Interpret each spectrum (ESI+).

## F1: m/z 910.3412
85.0289 999 C4H5O2+
145.0495 996 C6H9O4+
127.0390 535 C6H7O3+
325.1136 391 C12H21O10+
97.0289 311 C5H5O2+
209.0811 296 C11H13O4+
163.0608 233 C6H11O5+
191.0705 141 C11H11O3+
177.0548 122 C10H9O3+
109.0291 91 C6H5O2+
99.0444 89 C5H7O2+
805.7321 88
768.3869 71
650.3171 70 C33H48NO12+
289.7350 65
271.0789 65
113.9298 60
Call: Likely formula C35H56O26 ([M+NH4]+, ion C35H60NO26+). Estimated probability 0.73. RT 156 s.

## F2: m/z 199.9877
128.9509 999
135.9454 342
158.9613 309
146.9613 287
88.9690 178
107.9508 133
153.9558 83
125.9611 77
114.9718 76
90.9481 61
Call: Likely inorganic or metal-containing ion. Estimated probability 0.80. RT 149 s.

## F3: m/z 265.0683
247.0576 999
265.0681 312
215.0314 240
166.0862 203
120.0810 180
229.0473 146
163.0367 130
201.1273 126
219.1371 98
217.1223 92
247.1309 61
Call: Neutral losses: H2O to 247.0576, 2 H2O to 229.0473. Tentative formulas, best first: C9H17N2O3S2+, score 0.46; C11H14NaO6+, score 0.17. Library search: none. RT 156 s.

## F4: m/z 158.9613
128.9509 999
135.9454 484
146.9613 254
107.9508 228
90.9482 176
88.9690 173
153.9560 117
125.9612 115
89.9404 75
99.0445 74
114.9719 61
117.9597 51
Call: Likely inorganic or metal-containing ion. Estimated probability 0.80. RT 153 s.

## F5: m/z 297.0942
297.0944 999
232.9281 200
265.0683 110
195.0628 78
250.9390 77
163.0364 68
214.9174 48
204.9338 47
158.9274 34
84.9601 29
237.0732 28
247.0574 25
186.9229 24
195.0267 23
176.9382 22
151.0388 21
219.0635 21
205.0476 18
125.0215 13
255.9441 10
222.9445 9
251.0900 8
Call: Likely formula C12H18O7 ([M+Na]+, ion C12H18NaO7+). RT 157 s.

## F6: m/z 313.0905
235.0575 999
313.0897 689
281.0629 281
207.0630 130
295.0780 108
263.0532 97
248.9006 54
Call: Tentative formulas, best first: C13H14N4NaO4+, score 0.18; C8H18N4O7P+, score 0.14. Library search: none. RT 153 s.

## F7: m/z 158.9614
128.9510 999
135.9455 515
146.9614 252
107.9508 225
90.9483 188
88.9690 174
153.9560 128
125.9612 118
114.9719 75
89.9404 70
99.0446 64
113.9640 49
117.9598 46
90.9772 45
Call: Likely inorganic or metal-containing ion. Estimated probability 0.80. RT 144 s.

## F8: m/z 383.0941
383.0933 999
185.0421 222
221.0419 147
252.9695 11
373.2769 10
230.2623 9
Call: Neutral losses: C6H10O5 to 221.0419. Tentative formulas, best first: C13H23N2O7S2+, score 0.10. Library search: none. RT 146 s.

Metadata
Source: Stachytarpheta cayennensis
Mass spectrometer: Q Exactive
Sample: material: plant; latitude and longitude as deposited: 21.63 N, 158.04 W; extract: methanol-water (4:1); method: C18 reverse phase, positive mode, Q Exactive
Project: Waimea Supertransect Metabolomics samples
